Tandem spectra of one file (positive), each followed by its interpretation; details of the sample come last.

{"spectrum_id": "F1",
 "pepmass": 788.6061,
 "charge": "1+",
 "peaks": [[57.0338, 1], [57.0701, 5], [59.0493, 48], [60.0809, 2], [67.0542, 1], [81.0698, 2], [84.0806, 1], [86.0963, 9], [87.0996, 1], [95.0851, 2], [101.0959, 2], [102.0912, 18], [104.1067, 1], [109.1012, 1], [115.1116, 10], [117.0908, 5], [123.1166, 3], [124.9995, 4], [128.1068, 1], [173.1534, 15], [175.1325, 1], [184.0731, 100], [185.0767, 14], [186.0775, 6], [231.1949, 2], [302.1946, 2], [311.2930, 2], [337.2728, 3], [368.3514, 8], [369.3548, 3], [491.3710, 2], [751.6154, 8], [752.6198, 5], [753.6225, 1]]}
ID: Fragments with one fitting formula: 173.1534 C10H21O2+, 115.1116 C7H15O+, 102.0912 C5H12NO+, 86.0963 C5H12N+, 59.0493 C3H7O+, 57.0701 C4H9+. Formula: undetermined. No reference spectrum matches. Eluted at 8.1 min.

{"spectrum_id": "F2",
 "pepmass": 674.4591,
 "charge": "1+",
 "peaks": [[57.0701, 1], [71.0491, 2], [83.0490, 11, "C5H7O+"], [101.0596, 5, "C5H9O2+"], [107.0488, 10, "C7H7O+ hydroxybenzyl"], [149.0594, 10, "C9H9O2+"], [159.0802, 2], [161.0806, 5, "C7H13O4+"], [163.1113, 22, "C11H15O+"], [164.1145, 1], [205.1221, 2], [219.1740, 14, "C15H23O+"], [220.1773, 1], [267.1222, 100, "C14H19O5+"], [268.1256, 8], [285.1337, 1], [309.1322, 1], [323.1845, 95, "C18H27O5+"], [324.1880, 10], [365.1942, 1], [379.2470, 5, "C22H35O5+"], [415.1742, 33], [416.1771, 5], [433.1845, 25, "C23H29O8+"], [434.1877, 4], [471.2365, 28], [472.2404, 5], [489.2473, 23, "C27H37O8+"], [490.2515, 4], [512.4313, 1], [527.2994, 33], [528.3027, 6], [545.3101, 11, "C31H45O8+"], [546.3140, 2], [583.3621, 3], [639.4197, 2]]}
ID: Likely CC(C)(C)c1cc(CCC(=O)OCC(CO)(CO)COC(=O)CCc2cc(C(C)(C)C)c(O)c(C(C)(C)C)c2)cc(C(C)(C)C)c1O (C39H60O8, [M+NH4]+). Eluted at 8.1 min.
Candidates for C39H60O8 [M+NH4]+, with the chance of each: 0.77 CC(C)(C)c1cc(CCC(=O)OCC(CO)(CO)COC(=O)CCc2cc(C(C)(C)C)c(O)c(C(C)(C)C)c2)cc(C(C)(C)C)c1O; 0.23 not listed

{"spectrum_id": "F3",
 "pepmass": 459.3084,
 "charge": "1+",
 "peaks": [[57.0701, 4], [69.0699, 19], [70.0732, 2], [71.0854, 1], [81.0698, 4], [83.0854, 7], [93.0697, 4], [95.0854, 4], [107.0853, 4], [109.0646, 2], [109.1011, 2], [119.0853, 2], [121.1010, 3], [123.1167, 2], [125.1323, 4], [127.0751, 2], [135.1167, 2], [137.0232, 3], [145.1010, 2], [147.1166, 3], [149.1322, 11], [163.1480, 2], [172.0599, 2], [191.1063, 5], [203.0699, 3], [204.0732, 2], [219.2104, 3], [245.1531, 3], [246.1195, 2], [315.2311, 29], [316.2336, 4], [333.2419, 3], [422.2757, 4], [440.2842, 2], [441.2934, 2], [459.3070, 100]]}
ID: Fragments with one fitting formula: 163.1480 C12H19+, 149.1322 C11H17+, 147.1166 C11H15+, 145.1010 C11H13+, 135.1167 C10H15+, 127.0751 C7H11O2+, 125.1323 C9H17+, 123.1167 C9H15+, 121.1010 C9H13+, 119.0853 C9H11+, 109.1011 C8H13+, 109.0646 C7H9O+, 107.0853 C8H11+, 95.0854 C7H11+, 93.0697 C7H9+, 83.0854 C6H11+, 81.0698 C6H9+, 69.0699 C5H9+, 57.0701 C4H9+. Ranked ion formulas (unconfirmed): C28H43O5+ 0.27. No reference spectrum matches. Eluted at 8.1 min.

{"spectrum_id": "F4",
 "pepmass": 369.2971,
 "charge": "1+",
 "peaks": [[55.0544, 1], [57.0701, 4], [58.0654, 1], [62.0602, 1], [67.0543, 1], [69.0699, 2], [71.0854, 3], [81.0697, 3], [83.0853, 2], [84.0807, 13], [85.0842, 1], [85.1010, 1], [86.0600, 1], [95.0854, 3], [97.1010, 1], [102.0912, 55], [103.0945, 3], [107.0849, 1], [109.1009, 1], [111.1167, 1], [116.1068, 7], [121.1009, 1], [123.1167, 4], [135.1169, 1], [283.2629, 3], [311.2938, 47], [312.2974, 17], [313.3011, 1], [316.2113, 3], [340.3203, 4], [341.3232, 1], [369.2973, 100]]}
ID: Fragments with one fitting formula: 123.1167 C9H15+, 116.1068 C6H14NO+, 102.0912 C5H12NO+, 84.0807 C5H10N+, 81.0697 C6H9+, 71.0854 C5H11+, 57.0701 C4H9+. Formula: undetermined. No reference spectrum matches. Eluted at 8.1 min.

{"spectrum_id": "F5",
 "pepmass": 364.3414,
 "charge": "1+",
 "peaks": [[57.0701, 30, "C4H9+"], [69.0699, 33, "C5H9+"], [71.0855, 28, "C5H11+"], [81.0697, 11, "C6H9+"], [83.0854, 15, "C6H11+"], [85.1011, 19, "C6H13+"], [89.0595, 100], [93.0696, 5, "C7H9+"], [95.0854, 10, "C7H11+"], [97.1008, 7, "C7H13+"], [105.0697, 5, "C8H9+"], [107.0699, 6, "C4H11O3+"], [107.0852, 7, "C8H11+"], [109.1010, 6, "C8H13+"], [119.0853, 7, "C9H11+"], [121.1011, 7, "C9H13+"], [130.0861, 8], [133.0858, 31], [133.1008, 8, "C10H13+"], [135.1163, 7, "C10H15+"], [145.1007, 12], [147.1164, 13, "C11H15+"], [149.0957, 5], [151.0963, 83, "C6H15O4+"], [157.1008, 5], [159.1169, 7], [185.1320, 5], [187.1476, 7], [189.1636, 7, "C14H21+"], [199.1478, 6], [239.1793, 12], [281.2255, 6], [295.2416, 5], [329.2099, 10], [347.2197, 7], [347.3152, 26, "C20H43O4+ (loss of NH3)"]]}
ID: [M+NH4]+ of C20H42O4; a weak lead is 2-[2-(2-tetradecoxyethoxy)ethoxy]ethanol, CCCCCCCCCCCCCCOCCOCCOCCO or something close to it. Eluted at 8.1 min.
Candidates for C20H42O4 [M+NH4]+, with the chance of each: 0.29 2-[2-(2-tetradecoxyethoxy)ethoxy]ethanol, CCCCCCCCCCCCCCOCCOCCOCCO; 0.71 not listed

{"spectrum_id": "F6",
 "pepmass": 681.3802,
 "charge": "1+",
 "peaks": [[60.0442, 1], [69.0698, 1], [81.0694, 1], [95.0852, 1], [98.9869, 1], [100.1119, 6], [184.0728, 1], [193.0490, 1], [200.1643, 3], [201.0879, 1], [210.1485, 13], [228.1590, 7], [301.1773, 2, "C17H26NaO3+"], [327.1924, 14, "C19H28NaO3+"], [328.2047, 2], [376.1667, 10, "C19H29NaO4S+•"], [377.1747, 43, "C19H30NaO4S+"], [378.1783, 5], [403.1907, 2, "C21H32NaO4S+"], [455.3105, 1], [555.3640, 1], [621.1613, 1], [681.3746, 100, "C38H58NaO7S+ (precursor)"]]}
ID: Ion formula probably C38H58NaO7S+. Another ion of the same compound would help confirm this. Eluted at 8.1 min.

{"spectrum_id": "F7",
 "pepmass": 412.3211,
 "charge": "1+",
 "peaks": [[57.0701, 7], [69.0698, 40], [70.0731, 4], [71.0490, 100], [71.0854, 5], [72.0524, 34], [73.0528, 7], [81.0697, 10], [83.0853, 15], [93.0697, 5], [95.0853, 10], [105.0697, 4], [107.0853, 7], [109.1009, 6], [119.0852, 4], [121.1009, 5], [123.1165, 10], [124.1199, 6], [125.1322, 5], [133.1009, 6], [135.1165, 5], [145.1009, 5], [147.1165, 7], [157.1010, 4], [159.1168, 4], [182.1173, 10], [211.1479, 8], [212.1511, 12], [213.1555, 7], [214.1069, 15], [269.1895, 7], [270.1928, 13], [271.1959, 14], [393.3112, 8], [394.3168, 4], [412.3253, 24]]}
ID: Fragments with one fitting formula: 147.1165 C11H15+, 145.1009 C11H13+, 135.1165 C10H15+, 133.1009 C10H13+, 123.1165 C9H15+, 109.1009 C8H13+, 107.0853 C8H11+, 95.0853 C7H11+, 83.0853 C6H11+, 81.0697 C6H9+, 71.0490 C4H7O+, 69.0698 C5H9+, 57.0701 C4H9+. Formula: undetermined. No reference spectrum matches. Eluted at 8.2 min.

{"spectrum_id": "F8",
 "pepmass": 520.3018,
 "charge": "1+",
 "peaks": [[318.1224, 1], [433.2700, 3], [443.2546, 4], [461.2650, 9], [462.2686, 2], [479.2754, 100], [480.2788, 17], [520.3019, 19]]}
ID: Ranked ion formulas (unconfirmed): C25H47NO8P+ 0.20. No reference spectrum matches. Eluted at 8.2 min.

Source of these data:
Organism or sample type: Alternaria
Instrument: Q Exactive
Preparation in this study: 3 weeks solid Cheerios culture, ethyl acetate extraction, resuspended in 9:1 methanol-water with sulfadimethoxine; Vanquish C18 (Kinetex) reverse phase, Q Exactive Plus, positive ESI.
Material: fungal culture extract
Method: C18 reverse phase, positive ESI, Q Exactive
Time: 3 weeks
Extract: ethyl acetate
Project: Chemical and Genetic Fungal Diversity
